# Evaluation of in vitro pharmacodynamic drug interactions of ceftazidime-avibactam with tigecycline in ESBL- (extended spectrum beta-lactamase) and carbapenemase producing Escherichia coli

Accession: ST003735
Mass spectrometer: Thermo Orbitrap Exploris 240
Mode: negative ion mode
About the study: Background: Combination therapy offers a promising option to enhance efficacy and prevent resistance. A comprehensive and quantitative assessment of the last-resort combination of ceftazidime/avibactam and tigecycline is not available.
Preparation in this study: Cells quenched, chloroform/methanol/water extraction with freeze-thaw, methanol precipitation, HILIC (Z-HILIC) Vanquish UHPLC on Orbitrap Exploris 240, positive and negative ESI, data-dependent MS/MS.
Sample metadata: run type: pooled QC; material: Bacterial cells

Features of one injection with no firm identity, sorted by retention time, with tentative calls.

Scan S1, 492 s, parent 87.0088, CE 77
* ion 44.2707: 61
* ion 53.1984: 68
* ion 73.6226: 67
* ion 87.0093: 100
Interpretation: Best ion formula, uncertain: C3H3O3-. This scan alone may not settle the call. Some main peaks are unassigned, so the spectrum may be mixed.

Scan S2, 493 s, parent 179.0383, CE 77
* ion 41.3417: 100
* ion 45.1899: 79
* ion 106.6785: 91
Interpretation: Best ion formula, uncertain: C6H11O4S-. This ion alone may not settle the call. Some main peaks are unassigned, so the spectrum may be mixed.

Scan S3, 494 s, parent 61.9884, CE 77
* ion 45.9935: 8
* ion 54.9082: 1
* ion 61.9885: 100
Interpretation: The ion is NO3-. Possibly formed in the source.

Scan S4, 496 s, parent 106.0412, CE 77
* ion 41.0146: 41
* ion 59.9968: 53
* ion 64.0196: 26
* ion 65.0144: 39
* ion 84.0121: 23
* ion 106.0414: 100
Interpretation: C5H4N3-; most likely C5H5N3 as [M-H]-. No structure assigned. The spectrum may be mixed.
Assigned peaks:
  64.0196 C4H2N-
  65.0144 C3HN2-
  106.0414 C5H4N3- (precursor)

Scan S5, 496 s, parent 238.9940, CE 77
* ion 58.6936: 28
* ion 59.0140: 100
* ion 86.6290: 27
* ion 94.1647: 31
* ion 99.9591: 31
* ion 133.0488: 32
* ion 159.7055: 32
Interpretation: Best ion formula, uncertain: C11H8ClO2S-. Some main peaks are unassigned, so the spectrum may be mixed.

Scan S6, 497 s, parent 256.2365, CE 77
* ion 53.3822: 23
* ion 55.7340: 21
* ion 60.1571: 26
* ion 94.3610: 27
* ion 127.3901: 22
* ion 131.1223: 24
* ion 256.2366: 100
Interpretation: The ion is C16H31O2-. The selected precursor is its M+1 isotope peak.

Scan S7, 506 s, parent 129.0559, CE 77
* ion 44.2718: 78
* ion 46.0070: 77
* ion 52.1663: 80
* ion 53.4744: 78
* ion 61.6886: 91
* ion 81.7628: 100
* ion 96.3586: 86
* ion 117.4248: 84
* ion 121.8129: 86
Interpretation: The ion is C6H9O3-. This scan alone may not settle the call. Some main peaks are unassigned, so the spectrum may be mixed.

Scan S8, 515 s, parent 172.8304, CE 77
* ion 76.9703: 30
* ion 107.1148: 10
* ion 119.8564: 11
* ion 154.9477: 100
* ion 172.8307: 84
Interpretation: Likely inorganic or metal-containing ion. The spectrum may be mixed.

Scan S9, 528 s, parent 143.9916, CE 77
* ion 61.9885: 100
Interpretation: Probably not a sample metabolite as such: salt cluster ion, C2H3NO5Na-.

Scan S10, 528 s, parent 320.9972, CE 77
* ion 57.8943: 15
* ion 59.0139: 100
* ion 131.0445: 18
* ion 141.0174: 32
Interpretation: Probably not a sample metabolite as such: salt cluster ion, C8H12O8Na2K-. This scan alone may not settle the call.

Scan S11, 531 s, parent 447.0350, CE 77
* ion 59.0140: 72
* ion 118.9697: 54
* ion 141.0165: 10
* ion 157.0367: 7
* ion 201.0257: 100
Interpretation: Tentative formulas, best first: C17H12N4O9P- (score 0.16, explains 84%).

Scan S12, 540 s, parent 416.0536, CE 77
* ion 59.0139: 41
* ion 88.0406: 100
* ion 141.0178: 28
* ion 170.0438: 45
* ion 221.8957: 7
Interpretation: Tentative formulas, best first: C16H13F3N3O5S- (score 0.36, explains 92%).

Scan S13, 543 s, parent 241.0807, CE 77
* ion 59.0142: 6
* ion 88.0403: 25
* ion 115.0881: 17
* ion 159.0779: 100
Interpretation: Not annotated.

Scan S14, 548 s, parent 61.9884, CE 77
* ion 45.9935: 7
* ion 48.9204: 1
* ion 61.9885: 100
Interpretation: The ion is NO3-. Possibly formed in the source.

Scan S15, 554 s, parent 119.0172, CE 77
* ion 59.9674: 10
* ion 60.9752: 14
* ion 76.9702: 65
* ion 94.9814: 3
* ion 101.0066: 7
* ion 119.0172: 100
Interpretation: Best ion formula, uncertain: C4H7O2S-.
Assigned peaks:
  60.9752 CHOS-
  76.9702 CHO2S-
  101.0066 C4H5OS-
  119.0172 C4H7O2S- (precursor)

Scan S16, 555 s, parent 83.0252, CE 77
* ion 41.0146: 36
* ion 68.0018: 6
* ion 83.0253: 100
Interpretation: C3H3N2O-; most likely C3H4N2O as [M-H]-. No structure assigned.
Chance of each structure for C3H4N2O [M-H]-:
  N-cyanoacetamide, CC(=O)NC#N (0.43)
  none of these (0.57)
Assigned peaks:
  68.0018 C2N2O-•
  83.0253 C3H3N2O- (precursor)
